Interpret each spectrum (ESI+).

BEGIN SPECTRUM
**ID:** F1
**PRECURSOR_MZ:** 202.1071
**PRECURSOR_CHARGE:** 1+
[86.0600 393] (C4H8NO+ loss of C5H8O3)
[97.0284 148] (C5H5O2+ loss of C4H11NO2)
[99.0440 256] (C5H7O2+ loss of C4H9NO2)
[112.0755 478] (C6H10NO+ loss of C3H6O3)
[121.0642 169] (C8H9O+ loss of CH7NO3)
[124.1119 450] (C8H14N+ loss of CH2O4)
[125.0596 567] (C7H9O2+ loss of C2H7NO2)
[128.1070 204] (C7H14NO+ loss of C2H2O3)
[136.1123 189]
[149.0596 225] (C9H9O2+ loss of 2 H2O + NH3)
[154.1228 308]
[166.1230 195]
[167.0708 252] (C9H11O3+ loss of H2O + NH3)
[170.1171 171]
[184.0963 363] (C9H14NO3+ loss of H2O)
[184.1331 577]
[185.0806 418] (C9H13O4+ loss of NH3)
[202.1069 999] (C9H16NO4+ precursor)
END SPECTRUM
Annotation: The ion is C9H16NO4+. (p = 0.98). Eluted at 0.9 min.
Candidates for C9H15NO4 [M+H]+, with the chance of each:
  4-(4-oxopentanoylamino)butanoic acid, CC(=O)CCC(=O)NCCCC(=O)O: 35%
  none of these: 65%

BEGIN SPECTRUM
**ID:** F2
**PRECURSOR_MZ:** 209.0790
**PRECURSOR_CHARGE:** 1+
[93.0698 48] (C7H9+ loss of C2H5NaO4)
[99.0440 52] (C5H7O2+ loss of C4H7NaO2)
[103.0544 43] (C8H7+ loss of CH7NaO4)
[107.0855 70] (C8H11+ loss of CH3NaO4)
[109.0650 97] (C7H9O+ loss of C2H5NaO3)
[121.0648 107] (C8H9O+ loss of CH5NaO3)
[121.1013 41]
[131.0491 57] (C9H7O+ loss of H7NaO3)
[145.1009 47]
[149.0597 138] (C9H9O2+ loss of H5NaO2)
[149.0962 81]
[151.0756 75] (C9H11O2+ loss of H3NaO2)
[151.1115 40]
[163.0754 72]
[177.0546 231]
[191.0697 84]
[191.1066 53]
[209.0789 999] (C9H14NaO4+ precursor)
END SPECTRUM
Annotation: Best ion formula, uncertain: C9H14NaO4+. This ion alone may not settle the call. (p = 0.72). Eluted at 0.8 min.

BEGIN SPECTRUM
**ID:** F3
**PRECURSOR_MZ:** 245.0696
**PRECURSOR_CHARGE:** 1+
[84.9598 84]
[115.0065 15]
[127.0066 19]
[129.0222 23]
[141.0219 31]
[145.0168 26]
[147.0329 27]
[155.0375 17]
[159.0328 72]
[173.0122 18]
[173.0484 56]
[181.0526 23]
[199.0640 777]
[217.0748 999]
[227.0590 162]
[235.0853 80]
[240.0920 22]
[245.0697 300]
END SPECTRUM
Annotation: Reads as metal adduct ion. (p = 0.85). Eluted at 0.8 min.

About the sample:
Species named by the depositors: Homo sapiens
Mass spectrometer: Q Exactive
Sample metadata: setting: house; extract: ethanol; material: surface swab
Study: Homechem LCMS data
Accession: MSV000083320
